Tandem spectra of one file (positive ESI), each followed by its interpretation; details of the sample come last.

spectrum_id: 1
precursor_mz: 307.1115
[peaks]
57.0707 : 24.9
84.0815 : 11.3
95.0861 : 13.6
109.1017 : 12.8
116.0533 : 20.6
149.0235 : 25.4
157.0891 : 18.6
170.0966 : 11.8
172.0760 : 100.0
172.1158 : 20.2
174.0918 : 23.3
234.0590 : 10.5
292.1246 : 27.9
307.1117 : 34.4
Tentative composition C15H19N2O3S+. Estimated probability 0.75. Elutes at 33.6 min.
Annotated peaks: m/z 57.0707 C4H9+ | m/z 84.0815 C5H10N+ | m/z 95.0861 C7H11+ | m/z 109.1017 C8H13+ (loss of C7H6N2O3S) | m/z 116.0533 C5H10NS+ (loss of C10H9NO3) | m/z 149.0235 C8H5O3+ (loss of C7H14N2S) | m/z 157.0891 C11H11N+• | m/z 172.0760 C11H10NO+ (loss of C4H9NO2S) | m/z 234.0590 C12H12NO2S+ (loss of C3H7NO) | m/z 307.1117 C15H19N2O3S+ (precursor)

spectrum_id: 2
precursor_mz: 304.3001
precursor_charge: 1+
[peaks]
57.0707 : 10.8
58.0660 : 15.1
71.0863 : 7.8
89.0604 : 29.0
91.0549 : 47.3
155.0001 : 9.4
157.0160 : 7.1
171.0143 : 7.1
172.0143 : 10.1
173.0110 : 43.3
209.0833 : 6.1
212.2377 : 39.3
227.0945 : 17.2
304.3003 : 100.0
The ion is C21H38N+. Elutes at 33.5 min.

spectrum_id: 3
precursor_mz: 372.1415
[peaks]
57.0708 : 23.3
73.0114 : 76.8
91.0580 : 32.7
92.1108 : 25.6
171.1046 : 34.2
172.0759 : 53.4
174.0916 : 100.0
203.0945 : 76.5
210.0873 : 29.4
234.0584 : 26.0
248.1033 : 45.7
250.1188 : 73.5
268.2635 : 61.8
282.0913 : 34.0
Fragments with one fitting formula: 57.0708 C4H9+. Elutes at 33.5 min.

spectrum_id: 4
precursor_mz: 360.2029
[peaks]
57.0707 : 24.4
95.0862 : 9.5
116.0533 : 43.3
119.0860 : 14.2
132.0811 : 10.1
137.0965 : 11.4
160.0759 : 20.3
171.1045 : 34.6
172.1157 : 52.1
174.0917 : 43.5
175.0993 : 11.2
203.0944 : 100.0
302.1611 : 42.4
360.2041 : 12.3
Fragments with one fitting formula: 132.0811 C9H10N+, 119.0860 C9H11+, 95.0862 C7H11+, 57.0707 C4H9+. Elutes at 33.5 min.

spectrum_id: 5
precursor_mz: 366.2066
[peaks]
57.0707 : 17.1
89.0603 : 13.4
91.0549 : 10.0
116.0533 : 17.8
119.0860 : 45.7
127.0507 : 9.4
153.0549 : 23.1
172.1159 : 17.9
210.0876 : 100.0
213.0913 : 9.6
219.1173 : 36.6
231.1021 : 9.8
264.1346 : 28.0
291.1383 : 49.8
Fragments with one fitting formula: 127.0507 C5H7N2O2+, 119.0860 C9H11+, 91.0549 C7H7+, 89.0603 C4H9O2+, 57.0707 C4H9+. Elutes at 33.6 min.

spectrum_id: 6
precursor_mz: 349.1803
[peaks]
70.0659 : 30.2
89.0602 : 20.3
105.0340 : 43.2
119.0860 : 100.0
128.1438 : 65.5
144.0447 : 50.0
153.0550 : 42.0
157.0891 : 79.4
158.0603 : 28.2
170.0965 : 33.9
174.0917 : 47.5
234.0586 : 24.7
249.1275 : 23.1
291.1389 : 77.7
Fragments with one fitting formula: 128.1438 C8H18N+, 119.0860 C9H11+, 89.0602 C4H9O2+, 70.0659 C4H8N+. Commonly read as 89.0602 (polyethylene glycol unit), 70.0659 (proline immonium), though other structures fit. Elutes at 33.6 min.

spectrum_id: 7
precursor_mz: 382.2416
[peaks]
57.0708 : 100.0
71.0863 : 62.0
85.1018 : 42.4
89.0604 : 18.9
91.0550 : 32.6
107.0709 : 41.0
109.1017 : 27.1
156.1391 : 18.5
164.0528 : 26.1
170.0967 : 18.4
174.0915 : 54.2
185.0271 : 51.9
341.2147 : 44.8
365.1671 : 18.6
Tentative composition C21H36NO3S+. Estimated probability 0.72. Elutes at 33.5 min.
Annotated peaks: m/z 57.0708 C4H9+ | m/z 71.0863 C5H11+ | m/z 85.1018 C6H13+ | m/z 91.0550 C7H7+ | m/z 107.0709 C4H11O3+ | m/z 109.1017 C8H13+ | m/z 156.1391 C9H18NO+ | m/z 164.0528 C9H10NS+ | m/z 185.0271 C8H9O3S+ (loss of C13H27N)

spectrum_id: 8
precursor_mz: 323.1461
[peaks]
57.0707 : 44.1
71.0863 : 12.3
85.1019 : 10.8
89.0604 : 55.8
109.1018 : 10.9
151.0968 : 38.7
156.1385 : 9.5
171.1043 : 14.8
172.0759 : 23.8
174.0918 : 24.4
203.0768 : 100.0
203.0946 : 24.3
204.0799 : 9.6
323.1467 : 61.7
Tentative composition C15H24NaO6+. This spectrum alone may not be enough to confirm it. Elutes at 33.5 min.

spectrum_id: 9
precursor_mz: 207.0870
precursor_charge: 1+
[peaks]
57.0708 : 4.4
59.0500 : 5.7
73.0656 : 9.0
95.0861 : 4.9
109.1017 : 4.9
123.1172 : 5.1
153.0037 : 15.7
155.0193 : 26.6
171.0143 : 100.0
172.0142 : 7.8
Fragments with one fitting formula: 73.0656 C4H9O+, 59.0500 C3H7O+. Elutes at 33.5 min.

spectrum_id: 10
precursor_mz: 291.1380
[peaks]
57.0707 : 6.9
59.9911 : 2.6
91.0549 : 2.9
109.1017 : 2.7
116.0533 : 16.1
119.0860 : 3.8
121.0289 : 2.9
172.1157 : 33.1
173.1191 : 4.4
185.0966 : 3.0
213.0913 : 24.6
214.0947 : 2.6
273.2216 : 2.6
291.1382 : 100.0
Formula candidates: C12H23N2O4S+ (80% of fragment height). The first would be C12H22N2O4S as [M+H]+. Under C12H23N2O4S+: fragments: 213.0913 C6H17N2O4S+, 172.1157 C9H18NS+, 121.0289 C7H5O2+, 119.0860 C9H11+, 116.0533 C5H10NS+, 109.1017 C8H13+, 91.0549 C7H7+, 59.9911 CH2NS+, 57.0707 C4H9+. Mass differences fit C6H6 to 213.0913. Elutes at 33.6 min.

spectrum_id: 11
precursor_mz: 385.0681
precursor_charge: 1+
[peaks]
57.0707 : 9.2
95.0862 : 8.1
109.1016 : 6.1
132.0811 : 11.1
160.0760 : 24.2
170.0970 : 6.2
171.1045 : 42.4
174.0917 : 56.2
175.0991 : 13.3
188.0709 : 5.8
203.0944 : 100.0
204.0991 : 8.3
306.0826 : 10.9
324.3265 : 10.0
Formula candidates: C19H17N2O3S2+ (83% of fragment height); C18H13N2O8+ (78% of fragment height). The first would be C19H16N2O3S2 as [M+H]+. Under C19H17N2O3S2+: main product ions: 188.0709 C11H10NO2+, 160.0760 C10H10NO+, 132.0811 C9H10N+, 95.0862 C7H11+, 57.0707 C4H9+. Elutes at 33.5 min.

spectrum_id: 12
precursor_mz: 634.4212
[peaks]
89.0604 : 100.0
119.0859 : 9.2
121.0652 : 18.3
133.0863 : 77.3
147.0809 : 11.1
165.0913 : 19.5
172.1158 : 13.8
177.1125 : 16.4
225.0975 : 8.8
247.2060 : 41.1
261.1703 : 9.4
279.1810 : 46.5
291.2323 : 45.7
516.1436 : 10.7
Fragments with one fitting formula: 121.0652 C8H9O+, 119.0859 C9H11+, 89.0604 C4H9O2+. Commonly read as 89.0604 (polyethylene glycol unit), though other structures fit. Elutes at 33.5 min.

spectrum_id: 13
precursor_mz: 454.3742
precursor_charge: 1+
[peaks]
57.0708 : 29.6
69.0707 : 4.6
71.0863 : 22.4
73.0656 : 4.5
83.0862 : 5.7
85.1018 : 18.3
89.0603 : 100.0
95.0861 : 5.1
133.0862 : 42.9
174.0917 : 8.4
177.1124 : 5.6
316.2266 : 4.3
Tentatively CCCCCCCCCCCOCCOCCOCCOCCOCCOCCO or a related isomer (C23H48O7, [M+NH4]+). Likely class: Organooxygen compounds. Estimated probability 0.52. Elutes at 33.4 min.
Annotated peaks: m/z 57.0708 C4H9+ | m/z 69.0707 C5H9+ | m/z 71.0863 C5H11+ | m/z 73.0656 C4H9O+ | m/z 83.0862 C6H11+ | m/z 85.1018 C6H13+ | m/z 89.0603 C4H9O2+ | m/z 95.0861 C7H11+ | m/z 133.0862 C6H13O3+ | m/z 177.1124 C8H17O4+
Structure candidates for C23H48O7 [M+NH4]+, most likely first: CCCCCCCCCCCOCCOCCOCCOCCOCCOCCO (0.37) | none of these (0.63)

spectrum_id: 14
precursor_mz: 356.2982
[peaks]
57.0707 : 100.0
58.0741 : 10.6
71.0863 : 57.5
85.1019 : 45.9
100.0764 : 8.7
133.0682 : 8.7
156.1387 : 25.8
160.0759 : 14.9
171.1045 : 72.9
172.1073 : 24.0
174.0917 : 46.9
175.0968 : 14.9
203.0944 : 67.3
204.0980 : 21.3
Fragments with one fitting formula: 100.0764 C5H10NO+, 85.1019 C6H13+, 71.0863 C5H11+, 57.0707 C4H9+. Elutes at 33.5 min.

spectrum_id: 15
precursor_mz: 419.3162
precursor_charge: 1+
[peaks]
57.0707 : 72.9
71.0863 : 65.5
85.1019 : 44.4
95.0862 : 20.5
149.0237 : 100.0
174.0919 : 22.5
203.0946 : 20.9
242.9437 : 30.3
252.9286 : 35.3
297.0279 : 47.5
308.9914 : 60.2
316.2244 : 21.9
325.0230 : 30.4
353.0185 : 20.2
The ion is C26H43O4+. Some main peaks are unassigned, so the spectrum may be mixed. Elutes at 33.5 min.

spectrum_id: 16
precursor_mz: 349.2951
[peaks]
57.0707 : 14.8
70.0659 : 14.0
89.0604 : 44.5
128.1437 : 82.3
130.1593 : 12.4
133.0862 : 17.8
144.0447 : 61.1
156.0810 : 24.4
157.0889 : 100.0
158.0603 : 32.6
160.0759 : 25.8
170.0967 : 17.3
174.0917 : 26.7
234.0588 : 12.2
Fragments with one fitting formula: 130.1593 C8H20N+, 128.1437 C8H18N+, 89.0604 C4H9O2+, 70.0659 C4H8N+, 57.0707 C4H9+. Commonly read as 89.0604 (polyethylene glycol unit), though other structures fit. Elutes at 33.5 min.

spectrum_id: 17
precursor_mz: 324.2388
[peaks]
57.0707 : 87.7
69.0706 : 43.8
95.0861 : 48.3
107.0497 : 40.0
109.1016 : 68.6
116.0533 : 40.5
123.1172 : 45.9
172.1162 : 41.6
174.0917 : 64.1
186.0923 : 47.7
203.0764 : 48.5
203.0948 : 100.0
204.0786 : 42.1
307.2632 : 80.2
Fragments with one fitting formula: 123.1172 C9H15+, 109.1016 C8H13+, 107.0497 C7H7O+, 95.0861 C7H11+, 69.0706 C5H9+, 57.0707 C4H9+. Elutes at 33.5 min.

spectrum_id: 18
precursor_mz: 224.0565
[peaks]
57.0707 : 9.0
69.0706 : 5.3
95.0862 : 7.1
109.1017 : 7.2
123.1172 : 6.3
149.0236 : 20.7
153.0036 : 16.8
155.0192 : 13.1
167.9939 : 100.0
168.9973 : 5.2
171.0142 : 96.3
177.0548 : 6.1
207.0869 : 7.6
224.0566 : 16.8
Tentative composition C11H14NS2+. This spectrum alone may not be enough to confirm it. Some main peaks are unassigned, so the spectrum may be mixed. Elutes at 33.5 min.

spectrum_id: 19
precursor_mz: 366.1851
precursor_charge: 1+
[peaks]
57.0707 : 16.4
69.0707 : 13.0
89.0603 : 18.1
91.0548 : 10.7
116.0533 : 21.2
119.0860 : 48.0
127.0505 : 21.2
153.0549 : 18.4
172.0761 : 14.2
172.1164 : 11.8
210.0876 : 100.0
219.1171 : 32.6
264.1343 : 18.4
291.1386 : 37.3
Fragments with one fitting formula: 127.0505 C5H7N2O2+, 119.0860 C9H11+, 91.0548 C7H7+, 89.0603 C4H9O2+, 69.0707 C5H9+, 57.0707 C4H9+. Commonly read as 89.0603 (polyethylene glycol unit), though other structures fit. Elutes at 33.6 min.

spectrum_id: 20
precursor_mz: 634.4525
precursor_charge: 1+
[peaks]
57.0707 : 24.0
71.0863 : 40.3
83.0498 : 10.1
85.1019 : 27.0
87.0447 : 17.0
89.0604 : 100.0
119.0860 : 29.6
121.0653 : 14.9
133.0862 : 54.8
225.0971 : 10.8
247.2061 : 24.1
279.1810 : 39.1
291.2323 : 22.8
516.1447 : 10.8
[M+NH4]+ of C33H60O10, probably Nonoxynol-9, CCCCCCCCCc1ccc(OCCOCCOCCOCCOCCOCCOCCOCCOCCO)cc1. Estimated probability 0.78. Elutes at 33.5 min.
Annotated peaks: m/z 57.0707 C4H9+ (piece *CCCC) | m/z 71.0863 C5H11+ (piece *CCCCC) | m/z 83.0498 C5H7O+ | m/z 85.1019 C6H13+ (piece *CCCCCC) | m/z 87.0447 C4H7O2+ | m/z 89.0604 C4H9O2+ (piece *CCOCCO) | m/z 119.0860 C9H11+ | m/z 121.0653 C8H9O+ | m/z 133.0862 C6H13O3+ (piece *CCOCCOCCO) | m/z 225.0971 C8H17O7+ | m/z 247.2061 C17H27O+ (piece *CCOc1ccc(CCCCCCCCC)cc1) | m/z 279.1810 C13H27O6+ | m/z 291.2323 C19H31O2+ (piece *CCOCCOc1ccc(CCCCCCCCC)cc1)
Structure candidates for C33H60O10 [M+NH4]+, most likely first: Nonoxynol-9, CCCCCCCCCc1ccc(OCCOCCOCCOCCOCCOCCOCCOCCOCCO)cc1 (0.78) | CCCCCCCCCc1ccccc1OCCOCCOCCOCCOCCOCCOCCOCCOCCO (0.06) | CCCCCCC(C)(C)c1ccc(OCCOCCOCCOCCOCCOCCOCCOCCOCCO)cc1 (0.04) | none of these (0.12)

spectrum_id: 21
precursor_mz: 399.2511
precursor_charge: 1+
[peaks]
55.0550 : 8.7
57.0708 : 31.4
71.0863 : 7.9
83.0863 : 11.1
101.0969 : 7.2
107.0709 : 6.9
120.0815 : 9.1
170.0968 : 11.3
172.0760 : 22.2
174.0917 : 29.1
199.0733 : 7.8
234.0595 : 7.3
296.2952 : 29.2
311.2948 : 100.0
Fragments with one fitting formula: 120.0815 C8H10N+, 107.0709 C4H11O3+, 101.0969 C6H13O+, 83.0863 C6H11+, 71.0863 C5H11+, 57.0708 C4H9+, 55.0550 C4H7+. Elutes at 33.5 min.

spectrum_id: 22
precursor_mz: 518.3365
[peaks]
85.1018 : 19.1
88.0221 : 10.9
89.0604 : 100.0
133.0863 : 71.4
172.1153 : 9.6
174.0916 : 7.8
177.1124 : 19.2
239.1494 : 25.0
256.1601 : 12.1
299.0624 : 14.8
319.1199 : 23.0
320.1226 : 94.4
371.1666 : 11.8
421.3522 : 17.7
Fragments with one fitting formula: 89.0604 C4H9O2+, 85.1018 C6H13+. Commonly read as 89.0604 (polyethylene glycol unit), though other structures fit. Elutes at 33.5 min.

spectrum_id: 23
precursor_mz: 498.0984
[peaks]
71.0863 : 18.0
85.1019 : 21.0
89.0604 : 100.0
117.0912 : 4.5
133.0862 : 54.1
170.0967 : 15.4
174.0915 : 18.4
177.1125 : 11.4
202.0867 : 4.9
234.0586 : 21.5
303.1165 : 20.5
Fragments with one fitting formula: 89.0604 C4H9O2+, 85.1019 C6H13+, 71.0863 C5H11+. Commonly read as 89.0604 (polyethylene glycol unit), though other structures fit. Elutes at 33.5 min.

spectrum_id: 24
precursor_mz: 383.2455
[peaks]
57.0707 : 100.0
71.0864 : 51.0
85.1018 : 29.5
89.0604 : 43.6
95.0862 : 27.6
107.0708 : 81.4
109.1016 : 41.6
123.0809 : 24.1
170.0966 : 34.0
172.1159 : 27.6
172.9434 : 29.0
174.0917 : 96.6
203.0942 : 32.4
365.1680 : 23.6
Tentative composition C21H36NO3S+. The selected precursor is its M+1 isotope peak. Estimated probability 0.68. Elutes at 33.5 min.

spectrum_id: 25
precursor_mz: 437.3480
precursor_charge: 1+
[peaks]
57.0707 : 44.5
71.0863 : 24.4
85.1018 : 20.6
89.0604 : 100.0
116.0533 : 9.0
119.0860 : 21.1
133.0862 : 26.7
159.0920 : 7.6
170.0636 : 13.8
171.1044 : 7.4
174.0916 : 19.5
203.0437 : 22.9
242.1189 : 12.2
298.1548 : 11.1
Tentative composition C23H49O7+. Another ion of the same compound would help confirm this. Estimated probability 0.90. Elutes at 33.5 min.
Annotated peaks: m/z 57.0707 C4H9+ | m/z 71.0863 C5H11+ | m/z 85.1018 C6H13+ | m/z 89.0604 C4H9O2+ | m/z 119.0860 C9H11+ | m/z 133.0862 C6H13O3+

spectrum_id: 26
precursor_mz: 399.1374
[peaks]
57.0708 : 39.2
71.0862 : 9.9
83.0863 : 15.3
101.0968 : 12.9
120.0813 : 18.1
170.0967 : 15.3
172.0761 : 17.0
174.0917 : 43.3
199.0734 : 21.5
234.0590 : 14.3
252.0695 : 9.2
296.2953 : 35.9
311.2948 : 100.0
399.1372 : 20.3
The ion is C21H23N2O4S+. Estimated probability 0.99. Elutes at 33.4 min.
Annotated peaks: m/z 57.0708 C4H9+ | m/z 71.0862 C5H11+ | m/z 83.0863 C6H11+ | m/z 101.0968 C6H13O+ | m/z 120.0813 C8H10N+ | m/z 172.0761 C11H10NO+ | m/z 199.0734 C8H11N2O4+ | m/z 234.0590 C12H12NO2S+ (loss of C9H11NO2) | m/z 399.1372 C21H23N2O4S+ (precursor)

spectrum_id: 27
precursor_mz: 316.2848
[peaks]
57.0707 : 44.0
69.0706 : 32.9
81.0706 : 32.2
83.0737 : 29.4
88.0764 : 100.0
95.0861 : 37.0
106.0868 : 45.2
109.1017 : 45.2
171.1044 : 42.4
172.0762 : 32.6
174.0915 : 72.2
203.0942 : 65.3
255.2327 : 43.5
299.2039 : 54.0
Tentative composition C18H38NO3+. Estimated probability 0.85. Elutes at 33.5 min.
Annotated peaks: m/z 57.0707 C4H9+ | m/z 69.0706 C5H9+ | m/z 81.0706 C6H9+ | m/z 95.0861 C7H11+ | m/z 109.1017 C8H13+ | m/z 255.2327 C16H31O2+ (loss of C2H7NO)

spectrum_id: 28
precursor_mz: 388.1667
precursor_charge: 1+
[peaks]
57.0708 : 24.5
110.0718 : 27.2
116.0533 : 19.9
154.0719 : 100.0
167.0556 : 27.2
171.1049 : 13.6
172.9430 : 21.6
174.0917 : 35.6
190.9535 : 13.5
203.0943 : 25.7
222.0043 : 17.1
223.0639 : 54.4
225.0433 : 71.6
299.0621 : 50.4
Fragments with one fitting formula: 110.0718 C5H8N3+, 57.0708 C4H9+. Commonly read as 110.0718 (histidine immonium), though other structures fit. Elutes at 33.5 min.

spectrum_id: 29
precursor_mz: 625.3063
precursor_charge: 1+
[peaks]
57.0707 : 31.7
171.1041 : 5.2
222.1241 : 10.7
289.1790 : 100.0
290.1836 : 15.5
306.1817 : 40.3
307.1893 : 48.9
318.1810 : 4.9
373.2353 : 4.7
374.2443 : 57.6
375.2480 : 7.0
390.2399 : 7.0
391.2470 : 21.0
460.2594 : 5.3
Tentative composition C33H45N4O6S+. Estimated probability 0.76. Elutes at 33.5 min.
Annotated peaks: m/z 57.0707 C4H9+ | m/z 222.1241 C11H16N3O2+ | m/z 289.1790 C16H23N3O2+• | m/z 306.1817 C16H24N3O3+ | m/z 307.1893 C16H25N3O3+• | m/z 373.2353 C18H33N2O6+ | m/z 374.2443 C21H32N3O3+ | m/z 390.2399 C21H32N3O4+ | m/z 391.2470 C27H35S+

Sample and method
Source given for the study: environmental samples
Study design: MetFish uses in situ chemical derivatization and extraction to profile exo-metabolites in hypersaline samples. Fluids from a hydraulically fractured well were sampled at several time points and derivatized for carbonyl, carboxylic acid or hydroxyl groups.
Material: fracking fluid
Method: amino acid targeted analysis
Dataset: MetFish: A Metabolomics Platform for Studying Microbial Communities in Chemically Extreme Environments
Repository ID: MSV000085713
